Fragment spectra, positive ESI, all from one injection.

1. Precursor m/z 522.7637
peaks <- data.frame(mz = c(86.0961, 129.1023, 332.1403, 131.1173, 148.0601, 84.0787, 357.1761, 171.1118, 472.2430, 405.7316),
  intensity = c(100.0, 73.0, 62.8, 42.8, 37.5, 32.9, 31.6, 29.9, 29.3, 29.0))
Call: Small ions: 86.0961 C5H12N+. Retention time: 2.1 min.

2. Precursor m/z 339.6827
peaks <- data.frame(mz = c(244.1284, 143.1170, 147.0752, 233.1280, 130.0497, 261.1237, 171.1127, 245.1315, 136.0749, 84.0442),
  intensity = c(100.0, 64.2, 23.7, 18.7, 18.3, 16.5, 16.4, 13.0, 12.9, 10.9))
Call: Small ions: 130.0497 C5H8NO3+, 84.0442 C4H6NO+. Retention time: 2.3 min.

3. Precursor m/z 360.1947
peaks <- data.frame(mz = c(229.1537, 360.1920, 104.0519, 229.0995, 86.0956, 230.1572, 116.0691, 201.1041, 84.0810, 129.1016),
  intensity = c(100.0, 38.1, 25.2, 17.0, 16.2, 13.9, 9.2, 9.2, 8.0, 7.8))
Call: Ion C16H30N3O4S+, likely [M+H]+ of C16H29N3O4S; structure open. Retention time: 2.4 min.
Peak assignments: 84.0810 C5H10N+; 86.0956 C5H12N+; 104.0519 C4H10NS+; 116.0691 C5H10NO2+; 129.1016 C6H13N2O+; 201.1041 C9H17N2OS+; 229.0995 C10H17N2O2S+; 229.1537 C11H21N2O3+; 360.1920 precursor
Ranked candidates for C16H29N3O4S [M+H]+: 0.38 Met-Pro-Ile, CCC(C)C(NC(=O)C1CCCN1C(=O)C(N)CCSC)C(=O)O; 0.08 Met-Pro-Leu, CSCCC(N)C(=O)N1CCCC1C(=O)NC(CC(C)C)C(=O)O; 0.54 not listed

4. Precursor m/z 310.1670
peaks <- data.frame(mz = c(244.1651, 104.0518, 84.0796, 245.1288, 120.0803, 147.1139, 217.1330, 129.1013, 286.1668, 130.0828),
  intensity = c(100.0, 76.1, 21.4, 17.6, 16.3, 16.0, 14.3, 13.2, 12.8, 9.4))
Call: Small ions: 120.0803 C8H10N+, 84.0796 C5H10N+. Ranked ion formulas (unconfirmed): C13H28NO5S+ 0.09. Retention time: 2.4 min.

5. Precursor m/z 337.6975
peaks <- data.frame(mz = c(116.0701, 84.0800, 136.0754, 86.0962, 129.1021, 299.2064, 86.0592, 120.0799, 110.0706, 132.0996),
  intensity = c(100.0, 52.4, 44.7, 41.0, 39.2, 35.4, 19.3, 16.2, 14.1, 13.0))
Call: Small ions: 116.0701 C5H10NO2+, 86.0962 C5H12N+, 86.0592 C4H8NO+, 84.0800 C5H10N+. Retention time: 2.3 min.

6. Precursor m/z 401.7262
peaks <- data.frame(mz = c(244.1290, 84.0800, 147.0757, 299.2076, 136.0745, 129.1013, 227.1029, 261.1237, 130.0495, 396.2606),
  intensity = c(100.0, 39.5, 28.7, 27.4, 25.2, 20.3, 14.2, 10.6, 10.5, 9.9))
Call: Small ions: 130.0495 C5H8NO3+, 84.0800 C5H10N+. Retention time: 2.2 min.

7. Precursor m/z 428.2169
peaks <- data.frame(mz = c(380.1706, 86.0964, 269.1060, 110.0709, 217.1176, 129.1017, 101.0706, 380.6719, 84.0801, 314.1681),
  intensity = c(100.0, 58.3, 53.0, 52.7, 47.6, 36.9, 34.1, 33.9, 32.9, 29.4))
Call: Small ions: 101.0706 C4H9N2O+, 86.0964 C5H12N+, 84.0801 C5H10N+. Retention time: 2.3 min.

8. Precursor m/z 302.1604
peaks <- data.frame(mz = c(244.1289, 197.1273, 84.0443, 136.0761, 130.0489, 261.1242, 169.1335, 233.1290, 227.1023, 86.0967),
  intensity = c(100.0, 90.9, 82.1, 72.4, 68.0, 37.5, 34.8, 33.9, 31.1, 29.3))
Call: Small ions: 136.0761 C8H10NO+, 86.0967 C5H12N+, 84.0443 C4H6NO+. Retention time: 2.3 min.

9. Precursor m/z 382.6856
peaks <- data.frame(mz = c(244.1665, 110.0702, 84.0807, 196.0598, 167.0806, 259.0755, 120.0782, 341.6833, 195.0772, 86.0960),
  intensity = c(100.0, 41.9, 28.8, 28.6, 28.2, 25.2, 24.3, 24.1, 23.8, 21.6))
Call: Small ions: 86.0960 C5H12N+, 84.0807 C5H10N+. Retention time: 2.2 min.

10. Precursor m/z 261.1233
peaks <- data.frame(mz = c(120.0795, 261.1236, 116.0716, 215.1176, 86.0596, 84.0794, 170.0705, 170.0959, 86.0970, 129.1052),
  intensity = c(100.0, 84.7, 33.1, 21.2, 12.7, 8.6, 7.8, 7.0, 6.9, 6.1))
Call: Tentatively cyclo(Phe-4-Hyp), O=C1C(Cc2ccccc2)N=C(O)C2CC(O)CN12 (C14H16N2O3, [M+H]+). Likely class: Carboxylic acids and derivatives. Retention time: 2.3 min.
Peak assignments: 84.0794 C5H10N+; 86.0596 C4H8NO+; 86.0970 C5H12N+; 120.0795 C8H10N+; 170.0959 C12H12N+ (C2H5NO3 lost); 215.1176 C13H15N2O+ (CH2O2 lost); 261.1236 precursor
Ranked candidates for C14H16N2O3 [M+H]+: 0.55 cyclo(Phe-4-Hyp), O=C1C(Cc2ccccc2)N=C(O)C2CC(O)CN12; 0.10 cyclo(-L-Phe-D-6-Hyp), O=C1C(Cc2ccccc2)N=C(O)C2(O)CCCN12; 0.06 O=C1NC(Cc2ccccc2)C(=O)N2CCC(O)C12; 0.04 3S-hydroxylcyclo(S-Pro-S-Phe), O=C1NC(Cc2ccccc2)C(=O)N2C(O)CCC12; 0.25 not listed

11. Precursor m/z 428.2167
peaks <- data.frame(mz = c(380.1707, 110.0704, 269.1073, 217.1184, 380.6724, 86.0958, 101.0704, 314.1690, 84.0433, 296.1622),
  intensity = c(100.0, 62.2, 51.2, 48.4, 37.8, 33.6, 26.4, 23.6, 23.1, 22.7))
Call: Small ions: 101.0704 C4H9N2O+, 86.0958 C5H12N+. Retention time: 2.3 min.

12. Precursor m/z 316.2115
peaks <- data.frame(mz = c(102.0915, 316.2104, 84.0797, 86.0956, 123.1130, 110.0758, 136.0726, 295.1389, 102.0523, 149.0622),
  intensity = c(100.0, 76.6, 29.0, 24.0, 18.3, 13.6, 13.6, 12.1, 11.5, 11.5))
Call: Ion C16H30NO5+, likely [M+H]+ of C16H29NO5; structure open. Likely class: Fatty Acyls. A better scan would help confirm this. Retention time: 2.0 min.
Peak assignments: 84.0797 C5H10N+; 86.0956 C5H12N+; 102.0915 C5H12NO+; 316.2104 precursor
Ranked candidates for C16H29NO5 [M+H]+: 0.09 COC(=O)CCC(=O)OCCN1C(C)(C)CC(O)CC1(C)C; 0.03 CC1(C)CC(OC(=O)CCCC(=O)O)CC(C)(C)N1CCO (in silico); 0.03 COC(=O)CCC(=O)OC1CC(C)(C)N(CCO)C(C)(C)C1 (in silico); 0.85 not listed

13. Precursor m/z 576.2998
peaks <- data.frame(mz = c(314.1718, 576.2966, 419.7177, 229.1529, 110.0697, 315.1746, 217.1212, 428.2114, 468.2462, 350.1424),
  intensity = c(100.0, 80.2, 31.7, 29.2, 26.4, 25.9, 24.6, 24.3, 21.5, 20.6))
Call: Best ion formula, uncertain: C28H42N5O8+. A better scan would help confirm this. Retention time: 2.1 min.
Peak assignments: 110.0697 C5H8N3+; 217.1212 C14H17O2+; 229.1529 C11H21N2O3+; 428.2114 C18H30N5O7+; 576.2966 precursor

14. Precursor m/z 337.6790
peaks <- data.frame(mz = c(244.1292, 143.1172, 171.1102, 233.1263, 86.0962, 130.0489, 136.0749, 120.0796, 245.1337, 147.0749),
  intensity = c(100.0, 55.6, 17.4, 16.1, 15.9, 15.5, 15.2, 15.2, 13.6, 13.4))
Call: Small ions: 86.0962 C5H12N+. Retention time: 2.3 min.

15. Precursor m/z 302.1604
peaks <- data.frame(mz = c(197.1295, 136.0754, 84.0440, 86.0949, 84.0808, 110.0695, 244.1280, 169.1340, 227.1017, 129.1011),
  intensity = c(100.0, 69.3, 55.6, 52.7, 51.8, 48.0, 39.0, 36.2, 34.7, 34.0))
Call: Small ions: 169.1340 C9H17N2O+, 84.0808 C5H10N+, 84.0440 C4H6NO+. Retention time: 2.3 min.

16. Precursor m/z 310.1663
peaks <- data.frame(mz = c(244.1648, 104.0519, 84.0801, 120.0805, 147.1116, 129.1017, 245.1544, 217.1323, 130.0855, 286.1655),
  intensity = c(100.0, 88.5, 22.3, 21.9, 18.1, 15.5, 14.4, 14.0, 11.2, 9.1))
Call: Small ions: 120.0805 C8H10N+, 84.0801 C5H10N+. Retention time: 2.4 min.

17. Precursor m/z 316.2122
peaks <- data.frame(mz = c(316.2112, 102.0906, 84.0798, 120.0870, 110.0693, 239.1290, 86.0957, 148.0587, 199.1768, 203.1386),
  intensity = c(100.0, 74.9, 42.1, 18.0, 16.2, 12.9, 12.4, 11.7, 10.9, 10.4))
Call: Composition C16H30NO5+; not identified further. A better scan would help confirm this. Retention time: 2.0 min.

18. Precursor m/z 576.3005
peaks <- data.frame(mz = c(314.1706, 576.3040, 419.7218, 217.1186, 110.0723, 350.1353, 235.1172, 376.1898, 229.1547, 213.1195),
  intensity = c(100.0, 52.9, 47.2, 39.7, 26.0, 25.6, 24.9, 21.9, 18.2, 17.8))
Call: Best ion formula, uncertain: C28H42N5O8+. A better scan would help confirm this. Retention time: 2.1 min.
Peak assignments: 213.1195 C5H17N4O5+; 217.1186 C9H17N2O4+; 229.1547 C11H21N2O3+; 314.1706 C14H24N3O5+; 350.1353 C16H20N3O6+; 376.1898 C21H28O6+•; 576.3040 precursor

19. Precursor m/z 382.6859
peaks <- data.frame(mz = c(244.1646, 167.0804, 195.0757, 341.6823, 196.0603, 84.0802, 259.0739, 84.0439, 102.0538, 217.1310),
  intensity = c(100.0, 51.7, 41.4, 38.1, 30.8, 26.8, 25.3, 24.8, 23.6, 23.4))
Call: Small ions: 102.0538 C4H8NO2+, 84.0802 C5H10N+, 84.0439 C4H6NO+. Retention time: 2.2 min.

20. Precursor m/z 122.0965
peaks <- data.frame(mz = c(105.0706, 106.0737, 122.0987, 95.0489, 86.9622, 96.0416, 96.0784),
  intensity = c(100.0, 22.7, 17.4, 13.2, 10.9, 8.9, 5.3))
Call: Composition C8H12N+; not identified further. Likely class: Benzene and substituted derivatives. A better scan would help confirm this. Retention time: 2.0 min.
Peak assignments: 105.0706 C8H9+ (NH3 lost)

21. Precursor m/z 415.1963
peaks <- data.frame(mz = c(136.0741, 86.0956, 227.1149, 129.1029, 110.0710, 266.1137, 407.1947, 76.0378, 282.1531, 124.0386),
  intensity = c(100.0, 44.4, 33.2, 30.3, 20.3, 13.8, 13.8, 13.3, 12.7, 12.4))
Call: Ion C21H27N4O5+, likely [M+H]+ of C21H26N4O5; structure open. A better scan would help confirm this. Retention time: 2.1 min.
Peak assignments: 86.0956 C5H12N+; 110.0710 C5H8N3+; 124.0386 C6H6NO2+; 129.1029 C6H13N2O+; 266.1137 C12H16N3O4+

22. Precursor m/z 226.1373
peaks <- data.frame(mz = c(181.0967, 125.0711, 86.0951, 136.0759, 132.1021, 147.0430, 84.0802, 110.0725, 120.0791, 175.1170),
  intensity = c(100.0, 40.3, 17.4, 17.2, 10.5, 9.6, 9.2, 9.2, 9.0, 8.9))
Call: Small ions: 86.0951 C5H12N+, 84.0802 C5H10N+. Retention time: 2.1 min.

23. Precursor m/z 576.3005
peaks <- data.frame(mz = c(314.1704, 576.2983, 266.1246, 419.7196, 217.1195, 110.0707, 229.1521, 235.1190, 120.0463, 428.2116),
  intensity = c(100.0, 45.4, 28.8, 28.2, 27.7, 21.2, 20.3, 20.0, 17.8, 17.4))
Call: Best ion formula, uncertain: C28H42N5O8+. A better scan would help confirm this. Retention time: 2.1 min.
Peak assignments: 110.0707 C5H8N3+; 217.1195 C12H15N3O+•; 235.1190 C11H15N4O2+; 314.1704 C14H24N3O5+; 428.2116 C18H30N5O7+; 576.2983 precursor

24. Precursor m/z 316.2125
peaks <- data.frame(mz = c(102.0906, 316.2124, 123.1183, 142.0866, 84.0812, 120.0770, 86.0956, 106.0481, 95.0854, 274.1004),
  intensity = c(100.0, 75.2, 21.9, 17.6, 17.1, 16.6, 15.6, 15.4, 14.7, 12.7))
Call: Ion C16H30NO5+, likely [M+H]+ of C16H29NO5; structure open. A better scan would help confirm this. Retention time: 2.0 min.
Peak assignments: 84.0812 C5H10N+; 86.0956 C5H12N+; 95.0854 C7H11+; 102.0906 C5H12NO+; 142.0866 C7H12NO2+; 316.2124 precursor
Ranked candidates for C16H29NO5 [M+H]+: 0.09 COC(=O)CCC(=O)OCCN1C(C)(C)CC(O)CC1(C)C; 0.03 CC1(C)CC(OC(=O)CCCC(=O)O)CC(C)(C)N1CCO (in silico); 0.88 not listed

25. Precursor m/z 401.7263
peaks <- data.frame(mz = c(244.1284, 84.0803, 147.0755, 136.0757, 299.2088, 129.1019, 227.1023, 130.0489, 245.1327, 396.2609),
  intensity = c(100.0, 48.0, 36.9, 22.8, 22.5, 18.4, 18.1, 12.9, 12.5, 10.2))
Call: Small ions: 147.0755 C5H11N2O3+, 84.0803 C5H10N+. Retention time: 2.2 min.

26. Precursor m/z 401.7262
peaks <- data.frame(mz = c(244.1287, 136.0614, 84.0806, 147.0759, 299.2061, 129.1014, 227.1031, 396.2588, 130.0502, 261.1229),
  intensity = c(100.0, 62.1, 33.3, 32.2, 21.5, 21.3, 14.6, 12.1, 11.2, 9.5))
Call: Small ions: 130.0502 C5H8NO3+, 84.0806 C5H10N+. Retention time: 2.2 min.

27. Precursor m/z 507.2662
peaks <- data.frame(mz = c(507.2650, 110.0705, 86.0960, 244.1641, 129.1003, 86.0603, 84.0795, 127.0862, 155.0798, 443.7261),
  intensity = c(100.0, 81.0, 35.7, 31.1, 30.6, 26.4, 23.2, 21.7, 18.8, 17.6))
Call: Small ions: 86.0960 C5H12N+, 86.0603 C4H8NO+, 84.0795 C5H10N+. Retention time: 2.2 min.

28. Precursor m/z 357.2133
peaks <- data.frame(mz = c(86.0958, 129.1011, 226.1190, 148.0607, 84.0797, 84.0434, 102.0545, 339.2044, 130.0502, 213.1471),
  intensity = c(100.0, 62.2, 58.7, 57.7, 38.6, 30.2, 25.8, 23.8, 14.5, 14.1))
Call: Ion C16H29N4O5+, likely [M+H]+ of C16H28N4O5; structure open. Retention time: 2.3 min.
Peak assignments: 84.0434 C4H6NO+; 84.0797 C5H10N+; 86.0958 C5H12N+; 102.0545 C4H8NO2+; 129.1011 C6H13N2O+; 130.0502 C5H8NO3+; 148.0607 C5H10NO4+; 213.1471 C12H21O3+; 226.1190 C10H16N3O3+

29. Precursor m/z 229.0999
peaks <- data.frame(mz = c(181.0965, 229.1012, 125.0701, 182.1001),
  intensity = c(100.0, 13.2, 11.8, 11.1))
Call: [M+H]+ of C10H16N2O2S; a weak lead is cyclo(methionylpropyl), CSCCC1NC(=O)C2CCCN2C1=O or something close to it. Retention time: 2.1 min.
Peak assignments: 125.0701 C6H9N2O+; 181.0965 C9H13N2O2+ (CH4S lost); 229.1012 precursor
Ranked candidates for C10H16N2O2S [M+H]+: 0.60 cyclo(methionylpropyl), CSCCC1NC(=O)C2CCCN2C1=O; 0.40 not listed

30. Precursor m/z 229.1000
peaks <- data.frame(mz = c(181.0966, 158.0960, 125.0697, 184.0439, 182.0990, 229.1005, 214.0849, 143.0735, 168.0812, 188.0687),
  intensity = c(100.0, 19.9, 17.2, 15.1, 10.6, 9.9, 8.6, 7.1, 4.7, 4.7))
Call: [M+H]+ of C10H16N2O2S; a weak lead is cyclo(methionylpropyl), CSCCC1NC(=O)C2CCCN2C1=O or something close to it. Likely class: Carboxylic acids and derivatives. Retention time: 2.2 min.
Peak assignments: 125.0697 C6H9N2O+; 181.0966 C9H13N2O2+ (CH4S lost); 229.1005 precursor
Ranked candidates for C10H16N2O2S [M+H]+: 0.62 cyclo(methionylpropyl), CSCCC1NC(=O)C2CCCN2C1=O; 0.38 not listed

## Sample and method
Study organism: Homo sapiens
MS platform: maXis
Medium: reinforced clostridial medium
Strain: Propionibacterium acnes HL036PA2
Setting: anaerobic
Material: culture supernatant
Method: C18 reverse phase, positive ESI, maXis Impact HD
Extract: SPE, 100% methanol elution
Dataset: HMP cultures full set
